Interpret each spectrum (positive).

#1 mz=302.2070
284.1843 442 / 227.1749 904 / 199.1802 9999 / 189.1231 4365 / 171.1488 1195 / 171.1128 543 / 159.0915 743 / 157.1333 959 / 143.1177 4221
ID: Fragments with one fitting formula: 171.1488 C9H19N2O+, 171.1128 C8H15N2O2+, 157.1333 C8H17N2O+, 143.1177 C7H15N2O+. Retention 33 s.

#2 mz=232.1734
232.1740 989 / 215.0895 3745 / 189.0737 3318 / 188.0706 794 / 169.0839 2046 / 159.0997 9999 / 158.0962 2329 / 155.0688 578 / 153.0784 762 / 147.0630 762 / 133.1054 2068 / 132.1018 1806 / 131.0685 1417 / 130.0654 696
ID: Best ion formula, uncertain: C11H23N2O3+. What was isolated is the M+1 isotope of that ion. Retention 33 s.

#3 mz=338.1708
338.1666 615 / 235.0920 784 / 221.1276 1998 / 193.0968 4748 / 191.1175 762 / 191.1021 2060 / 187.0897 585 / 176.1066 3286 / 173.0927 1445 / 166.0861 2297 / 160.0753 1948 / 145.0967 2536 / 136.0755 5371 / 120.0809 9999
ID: Fragments with one fitting formula: 145.0967 C6H13N2O2+, 136.0755 C8H10NO+, 120.0809 C8H10N+. Often a marker: 136.0755 (tyrosine immonium), 120.0809 (phenylalanine immonium); isomers are possible. Retention 34 s.

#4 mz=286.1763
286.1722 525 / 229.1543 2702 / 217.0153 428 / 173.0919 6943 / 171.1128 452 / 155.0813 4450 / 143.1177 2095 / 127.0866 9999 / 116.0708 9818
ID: Fragments with one fitting formula: 173.0919 C7H13N2O3+, 155.0813 C7H11N2O2+, 143.1177 C7H15N2O+, 127.0866 C6H11N2O+, 116.0708 C5H10NO2+. Retention 35 s.

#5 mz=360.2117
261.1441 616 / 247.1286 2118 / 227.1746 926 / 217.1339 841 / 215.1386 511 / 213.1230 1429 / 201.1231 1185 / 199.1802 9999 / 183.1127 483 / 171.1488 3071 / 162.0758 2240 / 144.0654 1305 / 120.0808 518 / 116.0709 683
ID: Fragments with one fitting formula: 171.1488 C9H19N2O+, 144.0654 C6H10NO3+, 120.0808 C8H10N+, 116.0709 C5H10NO2+. Retention 35 s.

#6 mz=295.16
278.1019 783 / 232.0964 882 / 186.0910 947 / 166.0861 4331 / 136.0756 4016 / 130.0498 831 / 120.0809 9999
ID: Fragments with one fitting formula: 136.0756 C8H10NO+, 130.0498 C5H8NO3+, 120.0809 C8H10N+. Often a marker: 136.0756 (tyrosine immonium), 120.0809 (phenylalanine immonium); isomers are possible. Retention 36 s.

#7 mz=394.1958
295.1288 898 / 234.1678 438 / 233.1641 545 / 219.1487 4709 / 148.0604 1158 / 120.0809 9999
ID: Fragments with one fitting formula: 148.0604 C5H10NO4+, 120.0809 C8H10N+. Often a marker: 120.0809 (phenylalanine immonium); isomers are possible. Retention 37 s.

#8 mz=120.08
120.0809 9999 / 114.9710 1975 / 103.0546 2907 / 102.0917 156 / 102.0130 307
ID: Fragments with one fitting formula: 103.0546 C8H7+. Retention 38 s.

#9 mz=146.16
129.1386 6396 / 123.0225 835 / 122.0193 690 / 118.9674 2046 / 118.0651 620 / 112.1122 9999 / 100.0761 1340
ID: Not annotated. Retention 38 s.

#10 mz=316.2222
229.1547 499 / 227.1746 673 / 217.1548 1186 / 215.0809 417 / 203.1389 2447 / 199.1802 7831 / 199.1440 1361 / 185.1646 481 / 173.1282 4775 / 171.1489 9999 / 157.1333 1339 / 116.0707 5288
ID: Fragments with one fitting formula: 173.1282 C8H17N2O2+, 171.1489 C9H19N2O+, 157.1333 C8H17N2O+, 116.0707 C5H10NO2+. Retention 41 s.

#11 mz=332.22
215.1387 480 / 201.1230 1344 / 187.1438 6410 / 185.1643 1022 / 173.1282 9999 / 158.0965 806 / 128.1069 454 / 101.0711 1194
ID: Fragments with one fitting formula: 101.0711 C4H9N2O+. Retention 42 s.

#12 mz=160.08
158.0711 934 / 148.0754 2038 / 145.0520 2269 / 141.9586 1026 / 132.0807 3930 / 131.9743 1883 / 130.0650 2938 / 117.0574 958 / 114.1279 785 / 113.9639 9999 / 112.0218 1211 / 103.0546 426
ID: No confident match or formula. Retention 44 s.

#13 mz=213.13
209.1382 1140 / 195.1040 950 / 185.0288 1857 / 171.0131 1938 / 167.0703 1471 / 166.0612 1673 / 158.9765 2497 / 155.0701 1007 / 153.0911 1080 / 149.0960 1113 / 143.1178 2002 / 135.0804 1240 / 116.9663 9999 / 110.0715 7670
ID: No annotation. Retention 44 s.

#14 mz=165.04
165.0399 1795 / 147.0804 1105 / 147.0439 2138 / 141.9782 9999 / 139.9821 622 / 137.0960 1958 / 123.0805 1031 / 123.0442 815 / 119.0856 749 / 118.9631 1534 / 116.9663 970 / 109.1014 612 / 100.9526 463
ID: No annotation. Retention 47 s.

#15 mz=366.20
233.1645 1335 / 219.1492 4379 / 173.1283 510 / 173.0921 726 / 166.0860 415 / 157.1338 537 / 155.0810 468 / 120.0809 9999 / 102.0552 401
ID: Fragments with one fitting formula: 173.1283 C8H17N2O2+, 173.0921 C7H13N2O3+, 157.1338 C8H17N2O+, 120.0809 C8H10N+. Often a marker: 120.0809 (phenylalanine immonium); isomers are possible. Retention 47 s.

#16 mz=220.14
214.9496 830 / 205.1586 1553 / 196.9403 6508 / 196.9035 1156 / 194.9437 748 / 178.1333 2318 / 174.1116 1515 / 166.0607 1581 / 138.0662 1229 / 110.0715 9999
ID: No confident match or formula. Retention 48 s.

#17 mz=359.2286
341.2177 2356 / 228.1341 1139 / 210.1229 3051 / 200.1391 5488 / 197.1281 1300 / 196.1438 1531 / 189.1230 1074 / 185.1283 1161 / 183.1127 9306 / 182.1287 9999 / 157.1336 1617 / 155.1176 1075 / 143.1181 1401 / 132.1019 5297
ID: Fragments with one fitting formula: 157.1336 C8H17N2O+, 155.1176 C8H15N2O+, 143.1181 C7H15N2O+, 132.1019 C6H14NO2+. Retention 49 s.

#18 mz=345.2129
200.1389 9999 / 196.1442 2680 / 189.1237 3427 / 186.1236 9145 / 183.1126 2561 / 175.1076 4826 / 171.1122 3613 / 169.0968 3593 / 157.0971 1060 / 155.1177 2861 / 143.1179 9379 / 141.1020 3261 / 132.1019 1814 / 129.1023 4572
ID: Fragments with one fitting formula: 169.0968 C8H13N2O2+, 157.0971 C7H13N2O2+, 155.1177 C8H15N2O+, 143.1179 C7H15N2O+, 141.1020 C7H13N2O+, 132.1019 C6H14NO2+, 129.1023 C6H13N2O+. Retention 49 s.

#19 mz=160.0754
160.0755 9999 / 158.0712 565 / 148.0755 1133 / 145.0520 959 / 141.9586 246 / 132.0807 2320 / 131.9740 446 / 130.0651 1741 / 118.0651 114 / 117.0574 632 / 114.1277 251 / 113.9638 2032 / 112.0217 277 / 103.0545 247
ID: Fragments with one fitting formula: 132.0807 C9H10N+, 130.0651 C9H8N+, 103.0545 C8H7+. Often a marker: 130.0651 (indole methylene); isomers are possible. Retention 50 s.

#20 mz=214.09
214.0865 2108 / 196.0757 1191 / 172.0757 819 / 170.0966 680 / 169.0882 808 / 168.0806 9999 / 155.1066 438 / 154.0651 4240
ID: Reads as calcium adduct ion (CaC12H16N+). Retention 50 s.

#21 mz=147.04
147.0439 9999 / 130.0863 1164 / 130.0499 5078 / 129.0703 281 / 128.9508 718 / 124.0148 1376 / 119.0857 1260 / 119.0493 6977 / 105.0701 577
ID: Not annotated. Retention 51 s.

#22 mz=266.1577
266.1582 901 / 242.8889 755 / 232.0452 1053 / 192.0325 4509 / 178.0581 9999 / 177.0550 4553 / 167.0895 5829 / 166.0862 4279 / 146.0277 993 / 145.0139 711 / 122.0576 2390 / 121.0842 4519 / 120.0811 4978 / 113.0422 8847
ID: Fragments with one fitting formula: 120.0811 C8H10N+. Often a marker: 120.0811 (phenylalanine immonium); isomers are possible. Retention 52 s.

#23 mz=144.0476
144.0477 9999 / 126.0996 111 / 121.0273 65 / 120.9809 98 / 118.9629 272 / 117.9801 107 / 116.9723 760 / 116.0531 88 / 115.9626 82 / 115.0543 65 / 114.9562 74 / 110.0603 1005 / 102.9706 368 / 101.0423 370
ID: Fragments with one fitting formula: 110.0603 C6H8NO+. Retention 53 s.

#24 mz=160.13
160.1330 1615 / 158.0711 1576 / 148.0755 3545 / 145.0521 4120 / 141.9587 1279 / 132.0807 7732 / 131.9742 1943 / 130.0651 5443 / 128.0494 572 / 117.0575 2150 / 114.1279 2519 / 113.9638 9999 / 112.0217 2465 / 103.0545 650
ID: No annotation. Retention 53 s.

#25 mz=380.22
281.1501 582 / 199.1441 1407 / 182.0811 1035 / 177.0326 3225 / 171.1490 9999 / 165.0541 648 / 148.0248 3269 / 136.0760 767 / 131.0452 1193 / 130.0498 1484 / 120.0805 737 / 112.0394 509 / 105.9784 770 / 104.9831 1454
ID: Fragments with one fitting formula: 171.1490 C9H19N2O+, 136.0760 C8H10NO+, 130.0498 C5H8NO3+, 120.0805 C8H10N+, 112.0394 C5H6NO2+. Retention 55 s.

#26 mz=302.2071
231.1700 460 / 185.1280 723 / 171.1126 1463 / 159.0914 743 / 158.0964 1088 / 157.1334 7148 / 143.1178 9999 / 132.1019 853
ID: Fragments with one fitting formula: 171.1126 C8H15N2O2+, 157.1334 C8H17N2O+, 143.1178 C7H15N2O+, 132.1019 C6H14NO2+. Retention 57 s.

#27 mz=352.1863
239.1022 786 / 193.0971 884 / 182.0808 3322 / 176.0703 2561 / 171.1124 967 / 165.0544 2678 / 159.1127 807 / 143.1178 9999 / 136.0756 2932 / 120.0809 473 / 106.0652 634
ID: Fragments with one fitting formula: 159.1127 C7H15N2O2+, 143.1178 C7H15N2O+, 136.0756 C8H10NO+, 106.0652 C7H8N+. Often a marker: 136.0756 (tyrosine immonium); isomers are possible. Retention 58 s.

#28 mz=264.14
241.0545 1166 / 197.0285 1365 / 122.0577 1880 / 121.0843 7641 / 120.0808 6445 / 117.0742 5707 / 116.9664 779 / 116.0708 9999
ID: Fragments with one fitting formula: 120.0808 C8H10N+. Often a marker: 120.0808 (phenylalanine immonium); isomers are possible. Retention 58 s.

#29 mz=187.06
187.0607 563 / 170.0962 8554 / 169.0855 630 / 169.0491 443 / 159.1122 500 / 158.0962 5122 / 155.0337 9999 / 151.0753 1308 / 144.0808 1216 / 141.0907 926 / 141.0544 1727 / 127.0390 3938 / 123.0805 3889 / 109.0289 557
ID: Fragments with one fitting formula: 141.0544 C7H9O3+, 127.0390 C6H7O3+, 109.0289 C6H5O2+. Retention 59 s.

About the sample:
Organisms in the study include: Homo sapiens, Felis catus
MS platform: qExactive
Method: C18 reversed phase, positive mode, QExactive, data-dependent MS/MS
Extract: 70% methanol swab extract
Project: Fermentation Festival Samples GNPS
Tags: Fermentation
Repository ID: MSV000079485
